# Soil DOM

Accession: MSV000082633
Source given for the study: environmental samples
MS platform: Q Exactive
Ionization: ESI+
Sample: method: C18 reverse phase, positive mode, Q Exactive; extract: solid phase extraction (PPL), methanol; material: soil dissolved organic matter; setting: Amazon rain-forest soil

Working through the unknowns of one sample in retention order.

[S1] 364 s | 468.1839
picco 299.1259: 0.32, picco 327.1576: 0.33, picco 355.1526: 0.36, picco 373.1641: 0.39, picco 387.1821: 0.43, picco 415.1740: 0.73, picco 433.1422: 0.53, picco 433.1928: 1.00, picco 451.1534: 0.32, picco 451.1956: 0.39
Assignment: Ion C22H30NO10+, likely [M+NH4]+ of C22H26O10; structure open.
Fragment ions: 299.1259 C18H19O4+ | 327.1576 C20H23O4+ | 355.1526 C21H23O5+ | 373.1641 C21H25O6+ (loss of CH5NO4)

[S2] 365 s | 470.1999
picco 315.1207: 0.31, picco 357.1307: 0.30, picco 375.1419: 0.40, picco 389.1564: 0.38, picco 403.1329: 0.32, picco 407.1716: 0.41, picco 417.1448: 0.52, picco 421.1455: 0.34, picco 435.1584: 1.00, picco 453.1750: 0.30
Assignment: Unassigned.

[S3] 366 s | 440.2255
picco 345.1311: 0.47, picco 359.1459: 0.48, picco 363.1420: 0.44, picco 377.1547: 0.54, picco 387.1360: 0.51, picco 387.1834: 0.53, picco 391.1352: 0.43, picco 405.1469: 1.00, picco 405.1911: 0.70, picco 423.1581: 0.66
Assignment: Ion formula C22H34NO8+; adduct and structure open. A better scan would help confirm this.

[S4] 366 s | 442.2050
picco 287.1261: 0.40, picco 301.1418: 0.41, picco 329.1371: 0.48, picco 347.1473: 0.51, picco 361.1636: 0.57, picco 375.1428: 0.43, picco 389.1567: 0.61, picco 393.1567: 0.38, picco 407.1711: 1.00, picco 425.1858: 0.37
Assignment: Tentative composition C21H32NO9+.
Fragment ions: 301.1418 C18H21O4+ | 329.1371 C19H21O5+ | 347.1473 C19H23O6+ (loss of C2H9NO3) | 361.1636 C20H25O6+ (loss of CH7NO3) | 375.1428 C20H23O7+ (loss of CH9NO2) | 389.1567 C21H25O7+ (loss of 2 H2O + NH3)

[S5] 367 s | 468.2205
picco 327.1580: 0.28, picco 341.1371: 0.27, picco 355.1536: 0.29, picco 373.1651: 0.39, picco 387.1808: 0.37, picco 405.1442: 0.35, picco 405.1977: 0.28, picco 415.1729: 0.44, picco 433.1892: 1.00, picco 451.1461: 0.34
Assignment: Ion formula C23H34NO9+; adduct and structure open.
Fragment ions: 327.1580 C20H23O4+ | 341.1371 C20H21O5+ | 355.1536 C21H23O5+ | 405.1977 C18H31NO9+• | 415.1729 C23H27O7+ (loss of 2 H2O + NH3)

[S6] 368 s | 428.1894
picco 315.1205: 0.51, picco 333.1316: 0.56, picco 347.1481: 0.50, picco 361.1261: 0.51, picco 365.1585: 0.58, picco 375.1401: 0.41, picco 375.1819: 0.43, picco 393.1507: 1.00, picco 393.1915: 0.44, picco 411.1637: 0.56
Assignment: Ion C20H30NO9+, likely [M+NH4]+ of C20H26O9; structure open.
Fragment ions: 315.1205 C18H19O5+ | 333.1316 C18H21O6+ (loss of C2H9NO3) | 347.1481 C19H23O6+ (loss of CH7NO3) | 361.1261 C19H21O7+ (loss of CH9NO2) | 365.1585 C19H25O7+ (loss of CH5NO2) | 411.1637 C20H27O9+ (loss of NH3)

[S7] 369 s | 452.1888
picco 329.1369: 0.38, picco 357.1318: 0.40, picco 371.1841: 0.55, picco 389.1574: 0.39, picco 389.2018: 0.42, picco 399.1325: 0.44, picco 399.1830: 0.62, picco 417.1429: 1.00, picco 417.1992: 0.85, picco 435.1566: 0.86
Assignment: Ion C22H30NO9+, likely [M+NH4]+ of C22H26O9; structure open. A better scan would help confirm this.
Fragment ions: 329.1369 C19H21O5+ | 357.1318 C20H21O6+ (loss of C2H9NO3) | 389.1574 C21H25O7+ (loss of CH5NO2)

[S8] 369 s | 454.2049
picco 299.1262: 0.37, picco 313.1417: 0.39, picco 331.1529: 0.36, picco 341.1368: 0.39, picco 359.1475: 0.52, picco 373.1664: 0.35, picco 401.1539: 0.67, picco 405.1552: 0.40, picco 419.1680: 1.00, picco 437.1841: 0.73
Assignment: Neutral losses: H2O + NH3 to 419.1680.

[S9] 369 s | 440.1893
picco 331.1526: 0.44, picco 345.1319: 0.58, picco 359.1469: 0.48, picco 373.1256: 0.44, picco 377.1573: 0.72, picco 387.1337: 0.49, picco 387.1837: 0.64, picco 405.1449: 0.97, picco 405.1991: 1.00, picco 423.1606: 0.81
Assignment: Ion C21H30NO9+, likely [M+NH4]+ of C21H26O9; structure open.
Fragment ions: 331.1526 C19H23O5+ | 345.1319 C19H21O6+ (loss of C2H9NO3) | 359.1469 C20H23O6+ (loss of CH7NO3) | 373.1256 C20H21O7+ (loss of CH9NO2) | 377.1573 C20H25O7+ (loss of CH5NO2)

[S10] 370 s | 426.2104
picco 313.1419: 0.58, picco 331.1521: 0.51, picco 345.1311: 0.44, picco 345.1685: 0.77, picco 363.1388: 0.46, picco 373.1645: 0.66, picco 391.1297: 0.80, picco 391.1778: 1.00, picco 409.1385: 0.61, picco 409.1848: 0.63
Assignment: Ion C21H32NO8+, likely [M+NH4]+ of C21H28O8; structure open.
Fragment ions: 313.1419 C19H21O4+ | 331.1521 C19H23O5+ (loss of C2H9NO3) | 345.1311 C19H21O6+ (loss of C2H11NO2) | 345.1685 C20H25O5+ (loss of CH7NO3) | 409.1848 C21H29O8+ (loss of NH3)

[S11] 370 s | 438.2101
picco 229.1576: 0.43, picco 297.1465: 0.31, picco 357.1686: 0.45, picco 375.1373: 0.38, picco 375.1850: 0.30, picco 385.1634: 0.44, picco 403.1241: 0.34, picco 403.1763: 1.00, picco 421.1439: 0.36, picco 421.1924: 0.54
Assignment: Ion C22H32NO8+, likely [M+NH4]+ of C22H28O8; structure open.
Fragment ions: 229.1576 C16H21O+ | 297.1465 C19H21O3+ | 357.1686 C21H25O5+ (loss of CH7NO3) | 385.1634 C22H25O6+ (loss of 2 H2O + NH3)

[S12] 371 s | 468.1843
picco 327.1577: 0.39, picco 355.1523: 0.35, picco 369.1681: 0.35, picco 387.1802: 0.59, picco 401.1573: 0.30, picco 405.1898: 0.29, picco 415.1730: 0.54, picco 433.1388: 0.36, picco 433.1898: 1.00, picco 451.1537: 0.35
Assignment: Ion C22H30NO10+, likely [M+NH4]+ of C22H26O10; structure open.
Fragment ions: 327.1577 C20H23O4+ | 355.1523 C21H23O5+

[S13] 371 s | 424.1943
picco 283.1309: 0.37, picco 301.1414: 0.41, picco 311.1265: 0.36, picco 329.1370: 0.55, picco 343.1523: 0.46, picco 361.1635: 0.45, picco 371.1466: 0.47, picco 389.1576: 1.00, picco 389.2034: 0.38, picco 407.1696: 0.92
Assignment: Ion C21H30NO8+, likely [M+NH4]+ of C21H26O8; structure open.
Fragment ions: 283.1309 C18H19O3+ | 301.1414 C18H21O4+ | 311.1265 C19H19O4+ | 329.1370 C19H21O5+ (loss of C2H9NO3) | 343.1523 C20H23O5+ (loss of CH7NO3) | 361.1635 C20H25O6+ (loss of CH5NO2) | 371.1466 C21H23O6+ (loss of 2 H2O + NH3) | 389.1576 C21H25O7+ (loss of H2O + NH3) | 407.1696 C21H27O8+ (loss of NH3)

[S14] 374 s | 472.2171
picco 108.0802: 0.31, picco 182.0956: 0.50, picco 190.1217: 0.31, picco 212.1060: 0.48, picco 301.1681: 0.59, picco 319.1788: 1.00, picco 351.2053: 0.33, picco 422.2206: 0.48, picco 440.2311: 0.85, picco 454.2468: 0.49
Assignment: Tentative composition C22H34NO10+. A better scan would help confirm this.

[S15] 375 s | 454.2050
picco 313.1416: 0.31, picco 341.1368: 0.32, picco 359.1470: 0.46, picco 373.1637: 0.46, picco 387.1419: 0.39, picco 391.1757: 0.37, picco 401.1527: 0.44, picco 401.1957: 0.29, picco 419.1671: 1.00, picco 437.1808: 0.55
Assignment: Ion C22H32NO9+, likely [M+NH4]+ of C22H28O9; structure open. A better scan would help confirm this.
Fragment ions: 313.1416 C19H21O4+ | 341.1368 C20H21O5+ | 359.1470 C20H23O6+ (loss of C2H9NO3) | 373.1637 C21H25O6+ (loss of CH7NO3) | 387.1419 C21H23O7+ (loss of CH9NO2) | 419.1671 C22H27O8+ (loss of H2O + NH3)

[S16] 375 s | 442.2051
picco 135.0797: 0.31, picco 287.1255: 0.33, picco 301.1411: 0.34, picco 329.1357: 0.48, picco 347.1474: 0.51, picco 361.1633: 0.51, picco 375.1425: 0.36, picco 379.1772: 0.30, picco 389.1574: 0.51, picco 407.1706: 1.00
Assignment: Ion C21H32NO9+, likely [M+NH4]+ of C21H28O9; structure open.
Fragment ions: 135.0797 C9H11O+ | 347.1474 C19H23O6+ (loss of C2H9NO3) | 361.1633 C20H25O6+ (loss of CH7NO3) | 375.1425 C20H23O7+ (loss of CH9NO2) | 389.1574 C21H25O7+ (loss of 2 H2O + NH3)

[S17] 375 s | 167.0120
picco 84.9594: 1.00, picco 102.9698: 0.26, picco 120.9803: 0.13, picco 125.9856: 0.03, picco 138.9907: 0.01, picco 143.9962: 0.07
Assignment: Reads as inorganic or metal-containing ion.

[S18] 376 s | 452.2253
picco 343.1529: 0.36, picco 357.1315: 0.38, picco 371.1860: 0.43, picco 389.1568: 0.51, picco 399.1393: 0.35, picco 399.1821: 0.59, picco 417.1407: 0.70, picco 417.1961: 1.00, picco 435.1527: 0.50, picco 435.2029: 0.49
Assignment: Ion C23H34NO8+, likely [M+NH4]+ of C23H30O8; structure open. A better scan would help confirm this.
Fragment ions: 343.1529 C20H23O5+ | 357.1315 C20H21O6+ (loss of C3H13NO2) | 389.1568 C21H25O7+ (loss of C2H9NO)

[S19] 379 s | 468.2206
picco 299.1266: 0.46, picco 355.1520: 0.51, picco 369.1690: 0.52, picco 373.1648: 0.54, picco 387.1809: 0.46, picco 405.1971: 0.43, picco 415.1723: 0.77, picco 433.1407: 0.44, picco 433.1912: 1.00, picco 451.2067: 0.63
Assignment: Ion formula C23H34NO9+; adduct and structure open.
Fragment ions: 355.1520 C21H23O5+ | 369.1690 C22H25O5+ (loss of CH9NO4) | 405.1971 C18H31NO9+• | 415.1723 C23H27O7+ (loss of 2 H2O + NH3)

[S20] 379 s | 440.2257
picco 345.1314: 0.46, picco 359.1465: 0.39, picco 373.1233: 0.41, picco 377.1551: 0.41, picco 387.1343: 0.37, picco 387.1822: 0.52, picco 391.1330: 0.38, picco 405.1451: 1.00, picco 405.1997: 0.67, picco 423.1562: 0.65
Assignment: Ion formula C22H34NO8+; adduct and structure open.

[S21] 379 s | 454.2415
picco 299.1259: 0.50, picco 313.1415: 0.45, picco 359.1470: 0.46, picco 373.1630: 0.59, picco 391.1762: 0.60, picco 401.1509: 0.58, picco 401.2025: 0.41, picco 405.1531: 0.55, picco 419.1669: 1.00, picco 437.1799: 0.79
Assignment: Ion formula C23H36NO8+; adduct and structure open. Much of the strong signal is not assigned to this ion.

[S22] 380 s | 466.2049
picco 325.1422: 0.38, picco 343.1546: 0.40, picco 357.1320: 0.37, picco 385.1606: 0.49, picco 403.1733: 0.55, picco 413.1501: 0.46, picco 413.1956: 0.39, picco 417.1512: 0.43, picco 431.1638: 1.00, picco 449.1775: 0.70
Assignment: Ion C23H32NO9+, likely [M+NH4]+ of C23H28O9; structure open.
Fragment ions: 325.1422 C20H21O4+ | 357.1320 C20H21O6+ | 403.1733 C22H27O7+ (loss of CH5NO2) | 449.1775 C23H29O9+ (loss of NH3)

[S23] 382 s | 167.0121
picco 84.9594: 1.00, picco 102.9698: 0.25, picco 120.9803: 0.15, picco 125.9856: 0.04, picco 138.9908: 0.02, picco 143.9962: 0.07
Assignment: Reads as inorganic or metal-containing ion.

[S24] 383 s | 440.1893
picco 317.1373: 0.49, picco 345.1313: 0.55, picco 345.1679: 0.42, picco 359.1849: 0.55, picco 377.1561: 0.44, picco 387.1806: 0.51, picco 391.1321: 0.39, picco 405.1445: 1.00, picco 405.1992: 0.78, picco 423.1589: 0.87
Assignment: Ion C21H30NO9+, likely [M+NH4]+ of C21H26O9; structure open.
Fragment ions: 317.1373 C18H21O5+ | 345.1313 C19H21O6+ (loss of C2H9NO3) | 345.1679 C20H25O5+ (loss of CH5NO4)

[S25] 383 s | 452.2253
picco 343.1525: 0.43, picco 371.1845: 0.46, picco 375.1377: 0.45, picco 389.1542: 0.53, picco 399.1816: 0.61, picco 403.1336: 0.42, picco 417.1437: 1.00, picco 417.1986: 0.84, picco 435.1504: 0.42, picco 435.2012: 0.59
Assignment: Tentative composition C23H34NO8+.
Fragment ions: 343.1525 C20H23O5+ | 371.1845 C22H27O5+ (loss of CH7NO3)

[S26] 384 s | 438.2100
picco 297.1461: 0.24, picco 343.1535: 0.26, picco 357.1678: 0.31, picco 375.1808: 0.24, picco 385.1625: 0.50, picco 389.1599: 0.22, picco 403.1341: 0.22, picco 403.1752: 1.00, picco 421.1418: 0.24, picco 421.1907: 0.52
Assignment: Ion C22H32NO8+, likely [M+NH4]+ of C22H28O8; structure open.
Fragment ions: 343.1535 C20H23O5+ (loss of C2H9NO3) | 357.1678 C21H25O5+ (loss of CH7NO3) | 385.1625 C22H25O6+ (loss of 2 H2O + NH3)

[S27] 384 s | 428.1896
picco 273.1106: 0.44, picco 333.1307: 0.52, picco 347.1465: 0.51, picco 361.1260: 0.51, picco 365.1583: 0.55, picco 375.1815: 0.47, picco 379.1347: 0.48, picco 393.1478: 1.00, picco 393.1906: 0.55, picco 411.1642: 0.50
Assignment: Ion C20H30NO9+, likely [M+NH4]+ of C20H26O9; structure open.
Fragment ions: 347.1465 C19H23O6+ (loss of CH7NO3) | 361.1260 C19H21O7+ (loss of CH9NO2) | 365.1583 C19H25O7+ (loss of CH5NO2) | 411.1642 C20H27O9+ (loss of NH3)

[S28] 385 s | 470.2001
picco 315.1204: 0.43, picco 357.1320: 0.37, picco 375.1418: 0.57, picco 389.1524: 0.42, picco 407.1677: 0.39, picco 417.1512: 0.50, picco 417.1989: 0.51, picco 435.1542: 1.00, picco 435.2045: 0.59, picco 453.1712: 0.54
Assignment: Tentative composition C22H32NO10+.
Fragment ions: 357.1320 C20H21O6+ | 375.1418 C20H23O7+ (loss of C2H9NO3) | 407.1677 C21H27O8+ (loss of CH5NO2) | 417.1989 C19H31NO9+•

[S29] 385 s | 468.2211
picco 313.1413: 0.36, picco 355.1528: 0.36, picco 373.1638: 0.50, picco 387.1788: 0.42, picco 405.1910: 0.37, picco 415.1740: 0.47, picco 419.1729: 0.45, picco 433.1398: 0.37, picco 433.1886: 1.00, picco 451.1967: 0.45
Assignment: Tentative composition C23H34NO9+.
Fragment ions: 355.1528 C21H23O5+ | 373.1638 C21H25O6+ (loss of C2H9NO3) | 387.1788 C22H27O6+ (loss of CH7NO3) | 415.1740 C23H27O7+ (loss of 2 H2O + NH3)

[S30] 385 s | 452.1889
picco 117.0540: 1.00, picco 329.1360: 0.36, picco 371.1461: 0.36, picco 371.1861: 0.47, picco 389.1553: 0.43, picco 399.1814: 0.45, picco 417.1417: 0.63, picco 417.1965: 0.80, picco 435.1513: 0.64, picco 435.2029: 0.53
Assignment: Ion C22H30NO9+, likely [M+NH4]+ of C22H26O9; structure open. A better scan would help confirm this.
Fragment ions: 117.0540 C5H9O3+ | 329.1360 C19H21O5+

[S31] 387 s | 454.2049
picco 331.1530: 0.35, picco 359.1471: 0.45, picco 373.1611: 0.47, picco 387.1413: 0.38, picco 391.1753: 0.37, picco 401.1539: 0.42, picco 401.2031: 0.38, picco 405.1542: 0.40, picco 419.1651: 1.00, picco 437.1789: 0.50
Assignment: Ion formula C22H32NO9+; adduct and structure open.
Fragment ions: 331.1530 C19H23O5+ | 359.1471 C20H23O6+ (loss of C2H9NO3) | 387.1413 C21H23O7+ (loss of CH9NO2) | 401.2031 C19H31NO8+• | 437.1789 C22H29O9+ (loss of NH3)

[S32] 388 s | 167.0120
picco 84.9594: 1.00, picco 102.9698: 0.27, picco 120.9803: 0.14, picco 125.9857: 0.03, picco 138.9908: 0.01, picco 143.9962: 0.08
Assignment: Reads as inorganic or metal-containing ion.

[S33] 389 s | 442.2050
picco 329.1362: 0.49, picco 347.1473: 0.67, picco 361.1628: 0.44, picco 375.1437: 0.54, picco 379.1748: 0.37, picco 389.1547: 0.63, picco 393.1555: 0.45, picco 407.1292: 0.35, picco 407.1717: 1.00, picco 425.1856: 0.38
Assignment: Ion C21H32NO9+, likely [M+NH4]+ of C21H28O9; structure open.
Fragment ions: 329.1362 C19H21O5+ | 347.1473 C19H23O6+ (loss of C2H9NO3) | 361.1628 C20H25O6+ (loss of CH7NO3)

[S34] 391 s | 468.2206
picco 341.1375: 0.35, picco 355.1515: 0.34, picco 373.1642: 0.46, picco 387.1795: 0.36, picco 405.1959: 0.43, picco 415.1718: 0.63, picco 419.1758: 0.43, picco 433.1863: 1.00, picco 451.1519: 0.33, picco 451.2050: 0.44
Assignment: Ion C23H34NO9+, likely [M+NH4]+ of C23H30O9; structure open.
Fragment ions: 341.1375 C20H21O5+ | 355.1515 C21H23O5+ | 387.1795 C22H27O6+ (loss of CH7NO3)
